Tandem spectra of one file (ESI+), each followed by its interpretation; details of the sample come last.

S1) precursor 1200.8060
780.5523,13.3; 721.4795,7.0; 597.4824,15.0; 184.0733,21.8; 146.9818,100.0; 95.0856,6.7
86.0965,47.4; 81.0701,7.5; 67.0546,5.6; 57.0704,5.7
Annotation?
By mass alone: 95.0856 C7H11+, 86.0965 C5H12N+, 81.0701 C6H9+, 67.0546 C5H7+, 57.0704 C4H9+. RT 488 s.

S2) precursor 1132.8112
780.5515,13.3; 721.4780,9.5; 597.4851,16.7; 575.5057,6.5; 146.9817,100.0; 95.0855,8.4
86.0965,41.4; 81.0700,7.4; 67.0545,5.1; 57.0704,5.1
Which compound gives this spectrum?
By mass alone: 95.0855 C7H11+, 86.0965 C5H12N+, 81.0700 C6H9+, 67.0545 C5H7+, 57.0704 C4H9+. Often a marker: 86.0965 (leucine or isoleucine immonium); isomers are possible. RT 488 s.

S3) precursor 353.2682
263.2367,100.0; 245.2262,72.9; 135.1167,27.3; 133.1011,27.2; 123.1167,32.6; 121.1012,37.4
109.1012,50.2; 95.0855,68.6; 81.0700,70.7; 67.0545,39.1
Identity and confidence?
A weak lead: FA 18:2 ester of lactic acid, C21H36O4, [M+H]+. (p = 0.66). RT 488 s.
Assigned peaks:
  67.0545: C5H7+
  81.0700: C6H9+
  95.0855: C7H11+
  109.1012: C8H13+
  121.1012: C9H13+
  123.1167: C9H15+
  133.1011: C10H13+
  135.1167: C10H15+
  245.2262: C18H29+
  263.2367: C18H31O+ (C3H6O3 lost)

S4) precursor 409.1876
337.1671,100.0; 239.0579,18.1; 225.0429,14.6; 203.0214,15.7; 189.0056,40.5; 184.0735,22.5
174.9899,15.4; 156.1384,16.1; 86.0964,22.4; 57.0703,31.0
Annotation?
By mass alone: 156.1384 C9H18NO+, 86.0964 C5H12N+, 57.0703 C4H9+. RT 489 s.

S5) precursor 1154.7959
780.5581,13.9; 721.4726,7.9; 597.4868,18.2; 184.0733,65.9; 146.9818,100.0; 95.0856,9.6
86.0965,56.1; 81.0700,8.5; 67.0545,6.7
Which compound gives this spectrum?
By mass alone: 95.0856 C7H11+, 86.0965 C5H12N+, 81.0700 C6H9+, 67.0545 C5H7+. RT 490 s.

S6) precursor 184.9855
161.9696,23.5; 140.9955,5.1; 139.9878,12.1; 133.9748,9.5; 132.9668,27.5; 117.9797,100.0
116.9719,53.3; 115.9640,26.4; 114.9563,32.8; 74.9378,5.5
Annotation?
Likely inorganic or metal-containing ion. (p = 0.80). RT 490 s.

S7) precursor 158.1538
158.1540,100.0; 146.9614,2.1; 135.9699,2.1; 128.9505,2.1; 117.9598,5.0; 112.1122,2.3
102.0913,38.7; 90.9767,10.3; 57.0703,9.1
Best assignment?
C9H20NO+; most likely C9H19NO as [M+H]+. No structure assigned. (p = 0.88). RT 492 s.
Assigned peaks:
  57.0703: C4H9+
  102.0913: C5H12NO+ (C4H8 lost)
  112.1122: C7H14N+ (C2H6O lost)
  158.1540: C9H20NO+ (precursor)

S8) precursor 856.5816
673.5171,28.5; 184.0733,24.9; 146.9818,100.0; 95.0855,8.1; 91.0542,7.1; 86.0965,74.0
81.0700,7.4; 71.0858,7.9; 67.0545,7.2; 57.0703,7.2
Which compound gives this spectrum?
Probably PC 40:6, C48H84NO8P, as [M+Na]+. (p = 0.82). RT 492 s.
Assigned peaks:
  57.0703: C4H9+
  67.0545: C5H7+
  71.0858: C5H11+
  81.0700: C6H9+
  86.0965: C5H12N+
  91.0542: C7H7+
  95.0855: C7H11+
  146.9818: C2H5NaO4P+

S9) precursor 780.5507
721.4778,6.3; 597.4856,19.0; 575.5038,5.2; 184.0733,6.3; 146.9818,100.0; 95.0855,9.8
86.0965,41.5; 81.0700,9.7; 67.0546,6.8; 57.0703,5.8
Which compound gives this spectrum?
C42H80NNaO8P+; most likely C42H80NO8P as [M+Na]+. No structure assigned. Likely class: Glycerophospholipids. (p = 0.89). RT 494 s.
Assigned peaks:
  57.0703: C4H9+
  67.0546: C5H7+
  81.0700: C6H9+
  86.0965: C5H12N+
  95.0855: C7H11+
  146.9818: C2H5NaO4P+
  575.5038: C37H67O4+
  721.4778: C39H71NaO8P+ (C3H9N lost)

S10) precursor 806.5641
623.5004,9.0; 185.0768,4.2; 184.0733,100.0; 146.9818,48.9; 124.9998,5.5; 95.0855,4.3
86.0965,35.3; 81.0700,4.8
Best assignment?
Ion formula probably C44H82NNaO8P+. Likely class: Glycerophospholipids. (p = 0.60). RT 495 s.
Assigned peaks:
  81.0700: C6H9+
  86.0965: C5H12N+
  95.0855: C7H11+
  146.9818: C2H5NaO4P+

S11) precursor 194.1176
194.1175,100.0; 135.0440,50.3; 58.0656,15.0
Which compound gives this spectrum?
Tentatively (4-carboxyphenyl)methyl-trimethylazanium, C[N+](C)(C)Cc1ccc(C(=O)O)cc1 (C11H16NO2, [M]+). (p = 0.58). RT 498 s.
Candidates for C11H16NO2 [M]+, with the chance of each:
  (4-carboxyphenyl)methyl-trimethylazanium, C[N+](C)(C)Cc1ccc(C(=O)O)cc1 0.58
  (3-carboxyphenyl)methyl-trimethylazanium, C[N+](C)(C)Cc1cccc(C(=O)O)c1 0.06
  other 0.36
Assigned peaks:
  58.0656: C3H8N+
  135.0440: C8H7O2+ (C3H9N lost)
  194.1175: C11H16NO2+ (precursor)

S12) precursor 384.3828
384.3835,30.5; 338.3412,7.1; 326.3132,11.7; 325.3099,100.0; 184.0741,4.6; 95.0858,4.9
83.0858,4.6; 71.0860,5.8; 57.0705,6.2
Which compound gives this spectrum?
C24H50NO2+; most likely C24H50NO2 as [M]+. No structure assigned. Likely class: Organonitrogen compounds. (p = 0.81). RT 499 s.
Candidates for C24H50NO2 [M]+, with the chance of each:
  CCCCCCCCCCCCCCCCCCC(=O)OCC[N+](C)(C)C (in silico) 0.20
  trimethyl(3-octadecanoyloxypropyl)azanium, CCCCCCCCCCCCCCCCCC(=O)OCCC[N+](C)(C)C 0.07
  other 0.73
Assigned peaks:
  57.0705: C4H9+
  71.0860: C5H11+
  83.0858: C6H11+
  95.0858: C7H11+
  325.3099: C21H41O2+ (C3H9N lost)
  338.3412: C22H44NO+ (C2H6O lost)
  384.3835: C24H50NO2+ (precursor)

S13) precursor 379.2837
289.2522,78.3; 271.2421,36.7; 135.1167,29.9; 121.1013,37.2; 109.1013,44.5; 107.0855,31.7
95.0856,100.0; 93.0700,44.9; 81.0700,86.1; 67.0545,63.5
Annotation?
Ion formula probably C23H39O4+. RT 499 s.
Assigned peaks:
  67.0545: C5H7+
  81.0700: C6H9+
  93.0700: C7H9+
  95.0856: C7H11+
  107.0855: C8H11+
  109.1013: C8H13+
  121.1013: C9H13+
  135.1167: C10H15+
  271.2421: C20H31+
  289.2522: C20H33O+ (C3H6O3 lost)

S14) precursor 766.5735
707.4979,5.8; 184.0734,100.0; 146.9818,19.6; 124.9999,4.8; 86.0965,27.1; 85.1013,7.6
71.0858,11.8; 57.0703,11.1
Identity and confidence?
Ion formula probably C44H81NO7P+. Likely class: Glycerophospholipids. (p = 0.79). RT 502 s.
Assigned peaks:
  57.0703: C4H9+
  71.0858: C5H11+
  85.1013: C6H13+
  86.0965: C5H12N+
  124.9999: C2H6O4P+
  184.0734: C5H15NO4P+
  707.4979: C41H72O7P+ (C3H9N lost)

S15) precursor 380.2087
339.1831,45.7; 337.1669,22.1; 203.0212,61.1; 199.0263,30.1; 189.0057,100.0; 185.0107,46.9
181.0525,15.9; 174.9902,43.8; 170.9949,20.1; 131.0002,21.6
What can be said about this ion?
Likely metal adduct ion. (p = 0.87). RT 502 s.

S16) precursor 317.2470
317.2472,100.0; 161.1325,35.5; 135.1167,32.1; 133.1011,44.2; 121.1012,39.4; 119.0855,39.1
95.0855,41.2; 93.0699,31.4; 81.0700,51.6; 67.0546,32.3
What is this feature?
A weak lead: FA 20:5 methyl ester, C21H32O2, [M+H]+. (p = 0.58). RT 503 s.
Assigned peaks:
  67.0546: C5H7+
  81.0700: C6H9+
  93.0699: C7H9+
  95.0855: C7H11+
  119.0855: C9H11+
  121.1012: C9H13+
  133.1011: C10H13+
  135.1167: C10H15+
  161.1325: C12H17+
  317.2472: C21H33O2+ (precursor)

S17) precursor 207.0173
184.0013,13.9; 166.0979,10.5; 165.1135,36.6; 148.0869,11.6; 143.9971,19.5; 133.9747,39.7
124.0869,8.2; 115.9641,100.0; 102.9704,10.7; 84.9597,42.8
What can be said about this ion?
Likely inorganic or metal-containing ion. A better scan would help confirm this. (p = 0.78). RT 503 s.

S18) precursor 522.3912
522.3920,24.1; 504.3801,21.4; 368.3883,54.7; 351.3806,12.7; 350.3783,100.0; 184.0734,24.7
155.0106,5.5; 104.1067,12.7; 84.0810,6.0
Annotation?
A weak lead: LPE O-22:1, C27H56NO6P, [M+H]+. (p = 0.88). RT 506 s.
Assigned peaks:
  84.0810: C5H10N+
  104.1067: C5H14NO+
  155.0106: C3H8O5P+
  184.0734: C5H15NO4P+
  350.3783: C24H48N+
  368.3883: C24H50NO+
  504.3801: C27H55NO5P+ (H2O lost)
  522.3920: C27H57NO6P+ (precursor)

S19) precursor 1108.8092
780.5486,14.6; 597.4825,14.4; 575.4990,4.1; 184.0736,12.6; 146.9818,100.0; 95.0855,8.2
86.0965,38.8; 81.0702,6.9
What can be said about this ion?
By mass alone: 95.0855 C7H11+, 86.0965 C5H12N+, 81.0702 C6H9+. RT 508 s.

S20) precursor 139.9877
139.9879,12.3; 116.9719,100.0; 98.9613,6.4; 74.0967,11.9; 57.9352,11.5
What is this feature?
Likely inorganic or metal-containing ion. A better scan would help confirm this. (p = 0.78). RT 510 s.

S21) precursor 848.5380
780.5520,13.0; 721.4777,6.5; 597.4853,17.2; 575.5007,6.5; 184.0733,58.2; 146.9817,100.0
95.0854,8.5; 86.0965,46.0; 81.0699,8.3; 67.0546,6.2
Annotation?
Ion formula probably C45H80NNaO10P+. This ion alone may not settle the call. (p = 0.70). RT 511 s.
Assigned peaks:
  67.0546: C5H7+
  81.0699: C6H9+
  86.0965: C5H12N+
  95.0854: C7H11+
  146.9817: C2H5NaO4P+
  575.5007: C35H68NaO4+

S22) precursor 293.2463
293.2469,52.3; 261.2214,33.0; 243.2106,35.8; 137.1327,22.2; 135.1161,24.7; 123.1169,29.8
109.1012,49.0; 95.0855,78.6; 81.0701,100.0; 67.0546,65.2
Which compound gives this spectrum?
A weak lead: FA 18:3 methyl ester, C19H32O2, [M+H]+. (p = 0.83). RT 512 s.
Assigned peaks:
  67.0546: C5H7+
  81.0701: C6H9+
  95.0855: C7H11+
  109.1012: C8H13+
  123.1169: C9H15+
  135.1161: C10H15+
  137.1327: C10H17+
  243.2106: C18H27+ (CH6O2 lost)
  261.2214: C18H29O+ (CH4O lost)
  293.2469: C19H33O2+ (precursor)

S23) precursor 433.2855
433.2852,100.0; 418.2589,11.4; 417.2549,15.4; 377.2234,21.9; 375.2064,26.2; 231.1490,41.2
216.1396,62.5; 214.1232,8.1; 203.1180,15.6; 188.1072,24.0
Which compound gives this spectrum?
Ion formula C28H37N2O2+; adduct and structure open. Likely class: Quinolines and derivatives. (p = 0.99). RT 517 s.
Assigned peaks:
  188.1072: C12H14NO+
  203.1180: C12H15N2O+
  214.1232: C14H16NO+
  231.1490: C14H19N2O+
  375.2064: C24H27N2O2+ (C4H10 lost)
  377.2234: C24H29N2O2+ (C4H8 lost)
  417.2549: C27H33N2O2+ (CH4 lost)
  433.2852: C28H37N2O2+ (precursor)

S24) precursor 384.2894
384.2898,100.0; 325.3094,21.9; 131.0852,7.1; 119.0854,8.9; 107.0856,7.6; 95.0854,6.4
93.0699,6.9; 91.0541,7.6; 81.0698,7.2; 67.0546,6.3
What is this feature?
Ion formula probably C25H38NO2+. (p = 0.53). RT 517 s.
Assigned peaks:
  67.0546: C5H7+
  81.0698: C6H9+
  91.0541: C7H7+
  93.0699: C7H9+
  95.0854: C7H11+
  107.0856: C8H11+
  119.0854: C9H11+
  131.0852: C10H11+
  384.2898: C25H38NO2+ (precursor)

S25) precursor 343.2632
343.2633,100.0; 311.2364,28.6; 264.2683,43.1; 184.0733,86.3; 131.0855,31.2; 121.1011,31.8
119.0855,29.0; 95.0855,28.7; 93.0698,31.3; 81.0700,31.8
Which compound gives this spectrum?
Neutral losses: CH4O to 311.2364. By mass alone: 131.0855 C10H11+, 121.1011 C9H13+, 119.0855 C9H11+, 95.0855 C7H11+, 93.0698 C7H9+, 81.0700 C6H9+. RT 518 s.

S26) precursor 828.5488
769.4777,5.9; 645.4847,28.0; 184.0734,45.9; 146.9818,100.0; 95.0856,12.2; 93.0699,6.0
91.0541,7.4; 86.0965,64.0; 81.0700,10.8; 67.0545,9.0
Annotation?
C46H80NNaO8P+; most likely C46H80NO8P as [M+Na]+. No structure assigned. Likely class: Glycerophospholipids. (p = 0.84). RT 519 s.
Assigned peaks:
  67.0545: C5H7+
  81.0700: C6H9+
  86.0965: C5H12N+
  91.0541: C7H7+
  93.0699: C7H9+
  95.0856: C7H11+
  146.9818: C2H5NaO4P+
  769.4777: C43H71NaO8P+ (C3H9N lost)

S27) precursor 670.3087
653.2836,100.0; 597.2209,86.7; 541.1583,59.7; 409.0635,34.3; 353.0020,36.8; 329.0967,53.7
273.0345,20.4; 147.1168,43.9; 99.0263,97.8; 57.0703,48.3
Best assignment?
Neutral losses: NH3 to 653.2836. By mass alone: 147.1168 C11H15+, 57.0703 C4H9+. RT 520 s.

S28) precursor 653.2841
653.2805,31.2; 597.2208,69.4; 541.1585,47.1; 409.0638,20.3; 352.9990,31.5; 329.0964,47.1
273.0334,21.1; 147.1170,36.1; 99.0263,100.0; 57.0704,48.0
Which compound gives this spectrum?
Neutral losses: C4H8 to 597.2208. By mass alone: 147.1170 C11H15+, 57.0704 C4H9+. RT 520 s.

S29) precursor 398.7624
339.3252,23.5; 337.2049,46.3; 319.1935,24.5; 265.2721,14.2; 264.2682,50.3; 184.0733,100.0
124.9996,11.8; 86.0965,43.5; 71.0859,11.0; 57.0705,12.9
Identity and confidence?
By mass alone: 86.0965 C5H12N+, 71.0859 C5H11+, 57.0705 C4H9+. RT 520 s.

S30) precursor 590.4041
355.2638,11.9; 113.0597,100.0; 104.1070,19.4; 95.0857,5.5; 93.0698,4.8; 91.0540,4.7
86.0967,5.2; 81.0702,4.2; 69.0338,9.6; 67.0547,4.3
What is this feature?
Ion formula probably C34H56NO7+. (p = 0.54). RT 521 s.
Assigned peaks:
  67.0547: C5H7+
  69.0338: C4H5O+
  81.0702: C6H9+
  86.0967: C5H12N+
  91.0540: C7H7+
  93.0698: C7H9+
  95.0857: C7H11+
  104.1070: C5H14NO+
  113.0597: C6H9O2+
  355.2638: C24H35O2+

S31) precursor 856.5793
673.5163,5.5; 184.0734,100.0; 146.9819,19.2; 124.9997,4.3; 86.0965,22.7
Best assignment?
Ion formula probably C48H84NNaO8P+. Likely class: Glycerophospholipids. (p = 0.52). RT 522 s.
Assigned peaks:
  86.0965: C5H12N+
  146.9819: C2H5NaO4P+

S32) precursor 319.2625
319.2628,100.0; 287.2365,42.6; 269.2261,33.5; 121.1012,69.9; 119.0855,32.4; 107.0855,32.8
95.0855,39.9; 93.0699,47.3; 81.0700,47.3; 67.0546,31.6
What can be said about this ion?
A weak lead: FA 20:3;O methyl ester, C21H36O3, [M+H-H2O]+. (p = 0.74). RT 523 s.
Assigned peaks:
  67.0546: C5H7+
  81.0700: C6H9+
  93.0699: C7H9+
  95.0855: C7H11+
  107.0855: C8H11+
  119.0855: C9H11+
  121.1012: C9H13+
  269.2261: C20H29+ (CH6O2 lost)
  287.2365: C20H31O+ (CH4O lost)
  319.2628: C21H35O2+ (precursor)

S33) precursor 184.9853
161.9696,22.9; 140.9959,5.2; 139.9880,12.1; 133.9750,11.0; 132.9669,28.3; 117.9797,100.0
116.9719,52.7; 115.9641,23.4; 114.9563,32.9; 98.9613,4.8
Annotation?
Likely inorganic or metal-containing ion. (p = 0.80). RT 525 s.

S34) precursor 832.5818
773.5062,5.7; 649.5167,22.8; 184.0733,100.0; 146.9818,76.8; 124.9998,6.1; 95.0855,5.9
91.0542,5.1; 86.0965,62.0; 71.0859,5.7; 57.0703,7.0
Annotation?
Ion formula probably C46H84NNaO8P+. Likely class: Glycerophospholipids. (p = 0.81). RT 529 s.
Assigned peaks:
  57.0703: C4H9+
  71.0859: C5H11+
  86.0965: C5H12N+
  91.0542: C7H7+
  95.0855: C7H11+
  146.9818: C2H5NaO4P+
  773.5062: C43H75NaO8P+ (C3H9N lost)
